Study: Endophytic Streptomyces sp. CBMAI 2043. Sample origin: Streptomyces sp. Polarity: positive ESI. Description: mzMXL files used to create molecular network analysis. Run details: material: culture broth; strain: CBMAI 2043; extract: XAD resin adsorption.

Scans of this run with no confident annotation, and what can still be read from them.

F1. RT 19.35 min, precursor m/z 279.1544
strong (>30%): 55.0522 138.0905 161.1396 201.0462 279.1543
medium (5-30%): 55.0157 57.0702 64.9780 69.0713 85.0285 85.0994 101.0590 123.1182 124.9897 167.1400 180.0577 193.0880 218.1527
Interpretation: Small ions: 161.1396 C6H17N4O+, 85.0285 C4H5O2+, 57.0702 C4H9+. Formula: undetermined. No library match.

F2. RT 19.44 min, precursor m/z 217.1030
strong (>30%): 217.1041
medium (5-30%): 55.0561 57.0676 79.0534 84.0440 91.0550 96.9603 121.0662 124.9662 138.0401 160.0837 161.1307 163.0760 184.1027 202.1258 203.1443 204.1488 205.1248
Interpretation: Formula: undetermined. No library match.

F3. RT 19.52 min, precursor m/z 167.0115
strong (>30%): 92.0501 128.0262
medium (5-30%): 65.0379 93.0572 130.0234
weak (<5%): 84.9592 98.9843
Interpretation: Formula: undetermined. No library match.

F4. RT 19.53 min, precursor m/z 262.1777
strong (>30%): 262.1802 [C16H24NO2+ (precursor)]
medium (5-30%): 57.0703 [C4H9+] 97.0648 [C6H9O+] 107.0865 [C8H11+] 125.0960 [C8H13O+] 219.1249 [C13H17NO2+•] 223.2065 224.2090
weak (<5%): 55.0542 [C4H7+] 58.0645 [C3H8N+] 101.9503 111.0813 [C7H11O+] 111.1178 [C8H15+] 113.0943 153.1284 [C10H17O+] 189.0921 [C12H13O2+ loss of C4H11N] 218.0763 221.1914
Interpretation: Best ion formula, uncertain: C16H24NO2+.

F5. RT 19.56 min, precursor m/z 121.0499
strong (>30%): 94.0406 [C4H4N3+ loss of HCN] 121.0512 [C5H5N4+ (precursor)]
medium (5-30%): 67.0288 [C3H3N2+ loss of C2H2N2] 107.0738
weak (<5%): 55.0541 56.9658 61.0059 67.0546 68.9977 79.0532 79.9953 81.0708 83.0607 110.0852
Interpretation: [M+H]+ of C5H4N4, probably Purine, c1ncc2nc[nH]c2n1. This scan alone may not settle the call.
Chance of each structure for C5H4N4 [M+H]+: Purine, c1ncc2nc[nH]c2n1 (0.80) | other (0.20)

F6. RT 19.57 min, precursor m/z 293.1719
strong (>30%): 57.0696 [C4H9+] 209.1175 [C12H17O3+ loss of C5H8O] 293.1744 [C17H25O4+ (precursor)]
medium (5-30%): 58.0721 83.0489 [C5H7O+] 85.1027 95.0862 [C7H11+] 111.0426 111.0786 125.0604 [C7H9O2+] 153.0554 [C8H9O3+] 165.0918 [C10H13O2+] 181.0502 [C9H9O4+] 191.1079 195.1008 [C11H15O3+ loss of C6H10O] 210.1244 [C12H18O3+•] 237.1135 [C13H17O4+ loss of C4H8] 251.1258
Interpretation: Ion formula C17H25O4+; adduct and structure open. This scan alone may not settle the call.

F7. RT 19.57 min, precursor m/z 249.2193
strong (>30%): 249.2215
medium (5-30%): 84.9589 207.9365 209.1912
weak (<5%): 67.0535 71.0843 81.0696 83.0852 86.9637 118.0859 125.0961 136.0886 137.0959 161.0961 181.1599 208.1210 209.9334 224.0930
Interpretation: Best ion formula, uncertain: C17H29O+. This scan alone may not settle the call.

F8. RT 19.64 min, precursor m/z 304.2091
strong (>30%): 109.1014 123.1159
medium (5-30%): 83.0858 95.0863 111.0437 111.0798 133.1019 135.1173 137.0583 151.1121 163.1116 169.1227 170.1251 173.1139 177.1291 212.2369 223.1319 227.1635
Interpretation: Small ions: 135.1173 C10H15+, 133.1019 C10H13+, 109.1014 C8H13+, 95.0863 C7H11+, 83.0858 C6H11+. Formula: undetermined. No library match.

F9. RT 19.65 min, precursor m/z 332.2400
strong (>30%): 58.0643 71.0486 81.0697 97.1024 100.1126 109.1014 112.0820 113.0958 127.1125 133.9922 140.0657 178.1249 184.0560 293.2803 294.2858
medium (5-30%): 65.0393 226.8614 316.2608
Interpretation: Small ions: 127.1125 C8H15O+, 109.1014 C8H13+, 100.1126 C6H14N+, 81.0697 C6H9+, 65.0393 C5H5+. Formula: undetermined. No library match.

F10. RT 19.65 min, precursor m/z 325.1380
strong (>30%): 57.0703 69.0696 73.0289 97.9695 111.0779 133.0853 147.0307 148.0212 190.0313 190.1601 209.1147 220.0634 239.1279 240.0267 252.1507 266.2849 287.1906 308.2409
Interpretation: Small ions: 73.0289 C3H5O2+, 69.0696 C5H9+, 57.0703 C4H9+. Formula: undetermined. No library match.

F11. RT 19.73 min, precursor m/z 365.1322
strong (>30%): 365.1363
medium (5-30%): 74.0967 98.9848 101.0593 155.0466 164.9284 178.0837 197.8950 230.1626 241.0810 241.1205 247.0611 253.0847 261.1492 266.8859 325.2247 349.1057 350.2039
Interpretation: Small ions: 74.0967 C4H12N+. Formula: undetermined. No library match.

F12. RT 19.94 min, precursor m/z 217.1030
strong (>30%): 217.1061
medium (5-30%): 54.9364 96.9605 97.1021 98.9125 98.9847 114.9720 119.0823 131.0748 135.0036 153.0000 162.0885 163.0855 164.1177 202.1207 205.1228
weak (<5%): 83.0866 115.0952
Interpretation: Small ions: 97.1021 C7H13+. Formula: undetermined. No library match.

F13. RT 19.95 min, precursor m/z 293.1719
strong (>30%): 57.0701 [C4H9+] 181.0490 [C9H9O4+] 209.1179 [C12H17O3+ loss of C5H8O] 293.1748 [C17H25O4+ (precursor)]
medium (5-30%): 71.0490 [C4H7O+] 83.0866 111.0440 [C6H7O2+] 111.0803 [C7H11O+] 153.0562 163.0398 [C9H7O3+] 182.0549 183.0517 191.1065 [C12H15O2+] 195.1022 [C11H15O3+ loss of C6H10O] 210.1210 219.1029 237.1115 [C13H17O4+ loss of C4H8] 238.1148
Interpretation: Likely formula C17H24O4 ([M+H]+, ion C17H25O4+). This scan alone may not settle the call.

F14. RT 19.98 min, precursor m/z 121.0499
strong (>30%): 94.0397 [C4H4N3+ loss of HCN] 121.0513 [C5H5N4+ (precursor)]
medium (5-30%): 52.0169 56.9649 67.0296 [C3H3N2+ loss of C2H2N2]
weak (<5%): 51.0239 55.0530 56.0487 80.0491 81.0542 82.0476 88.0210 95.0442 105.0698 106.0650 107.0731
Interpretation: Likely formula C5H4N4 ([M+H]+, ion C5H5N4+). This scan alone may not settle the call.
Chance of each structure for C5H4N4 [M+H]+: Purine, c1ncc2nc[nH]c2n1 (0.37) | 4-aminopyrimidine-5-carbonitrile, N#Cc1cncnc1N (0.08) | N=C1N=Cc2[nH]cnc21 (in silico) (0.06) | 1H-pyrrolo[2,3-d]imidazol-5-imine, N=C1C=c2[nH]cnc2=N1 (0.06) | 1,5-dihydropyrazole-4,4-dicarbonitrile, N#CC1(C#N)C=NNC1 (0.03) | other (0.40)

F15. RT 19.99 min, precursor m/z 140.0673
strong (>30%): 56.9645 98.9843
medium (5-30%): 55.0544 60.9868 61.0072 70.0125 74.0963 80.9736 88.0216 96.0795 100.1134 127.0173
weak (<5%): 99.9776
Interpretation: Mass differences fit CO2 to 96.0795. Small ions: 55.0544 C4H7+. Formula: undetermined. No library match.

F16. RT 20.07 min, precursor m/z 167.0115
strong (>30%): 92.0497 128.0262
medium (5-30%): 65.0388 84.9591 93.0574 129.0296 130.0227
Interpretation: Small ions: 92.0497 C6H6N+. Formula: undetermined. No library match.

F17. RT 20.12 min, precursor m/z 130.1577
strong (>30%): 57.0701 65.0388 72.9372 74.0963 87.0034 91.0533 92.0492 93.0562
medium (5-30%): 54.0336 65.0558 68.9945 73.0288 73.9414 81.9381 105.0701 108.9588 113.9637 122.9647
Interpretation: Best ion formula, uncertain: C8H20N+. This scan alone may not settle the call. Much of the strong signal is not assigned to this ion.

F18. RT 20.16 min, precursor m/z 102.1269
strong (>30%): 58.0644 [C3H8N+ loss of C3H8] 102.1280 [C6H16N+ (precursor)]
medium (5-30%): 59.0674 61.0401 64.0173 72.0800 [C4H10N+ loss of C2H6] 74.0967 [C4H12N+ loss of C2H4] 79.0555
weak (<5%): 60.0832 63.0093
Interpretation: [M+H]+ of C6H15N, probably Triethylamine, CCN(CC)CC. Likely class: Organonitrogen compounds. This scan alone may not settle the call.
Chance of each structure for C6H15N [M+H]+: Triethylamine, CCN(CC)CC (0.74) | other (0.26)

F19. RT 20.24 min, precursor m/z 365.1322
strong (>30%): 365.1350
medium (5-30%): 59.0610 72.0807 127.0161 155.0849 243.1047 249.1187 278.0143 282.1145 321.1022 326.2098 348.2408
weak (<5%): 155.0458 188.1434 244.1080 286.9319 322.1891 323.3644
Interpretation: Best ion formula, uncertain: C20H22NaO5+. This scan alone may not settle the call.

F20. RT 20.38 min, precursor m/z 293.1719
strong (>30%): 57.0693 [C4H9+] 181.0493 [C9H9O4+] 209.1184 [C12H17O3+ loss of C5H8O] 237.1120 [C13H17O4+ loss of C4H8] 293.1741 [C17H25O4+ (precursor)]
medium (5-30%): 69.0704 [C5H9+] 83.0840 96.0865 111.0441 [C6H7O2+] 121.0996 149.0959 [C10H13O+] 153.0555 [C8H9O3+] 163.0401 [C9H7O3+] 165.0589 179.1781 191.1050 195.1015 [C11H15O3+ loss of C6H10O] 221.1143
Interpretation: Ion formula C17H25O4+; adduct and structure open. This scan alone may not settle the call.

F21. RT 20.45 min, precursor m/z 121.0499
strong (>30%): 121.0510 [C5H5N4+ (precursor)]
medium (5-30%): 67.0286 [C3H3N2+ loss of C2H2N2] 69.0454 94.0401 [C4H4N3+ loss of HCN]
weak (<5%): 52.0184 [C3H2N+ loss of C2H3N3] 53.0370 56.9651 65.0386 70.0642 77.0388 80.0487 84.0420 84.0798 93.0464 93.8933 94.0647 95.0443 106.0643
Interpretation: [M+H]+ of C5H4N4; best candidate, uncertain: Purine, c1ncc2nc[nH]c2n1.
Chance of each structure for C5H4N4 [M+H]+: Purine, c1ncc2nc[nH]c2n1 (0.68) | 2,4,7,8-tetrazabicyclo[4.2.1]nona-1(8),2,4,6(9)-tetraene, C1=NC=Nc2cc1[nH]n2 (0.03) | other (0.29)

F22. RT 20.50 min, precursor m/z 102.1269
strong (>30%): 58.0645 [C3H8N+ loss of C3H8] 74.0964 [C4H12N+ loss of C2H4] 102.1286 [C6H16N+ (precursor)]
medium (5-30%): 65.0374 71.0602 72.0808 [C4H10N+ loss of C2H6] 77.0379
Interpretation: [M+H]+ of C6H15N; best candidate, uncertain: Triethylamine, CCN(CC)CC. Likely class: Organonitrogen compounds.
Chance of each structure for C6H15N [M+H]+: Triethylamine, CCN(CC)CC (0.62) | other (0.38)

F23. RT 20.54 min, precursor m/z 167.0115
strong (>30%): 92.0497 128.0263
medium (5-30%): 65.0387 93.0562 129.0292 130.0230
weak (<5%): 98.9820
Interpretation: Small ions: 92.0497 C6H6N+. Formula: undetermined. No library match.

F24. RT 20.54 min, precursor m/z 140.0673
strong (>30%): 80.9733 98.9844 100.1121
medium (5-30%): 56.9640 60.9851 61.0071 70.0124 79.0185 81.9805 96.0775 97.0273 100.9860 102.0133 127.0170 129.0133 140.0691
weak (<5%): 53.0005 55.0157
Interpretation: Formula: undetermined. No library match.

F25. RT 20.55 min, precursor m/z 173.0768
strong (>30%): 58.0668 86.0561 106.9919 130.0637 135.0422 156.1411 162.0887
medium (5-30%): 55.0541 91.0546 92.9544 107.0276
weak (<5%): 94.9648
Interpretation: Formula: undetermined. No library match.
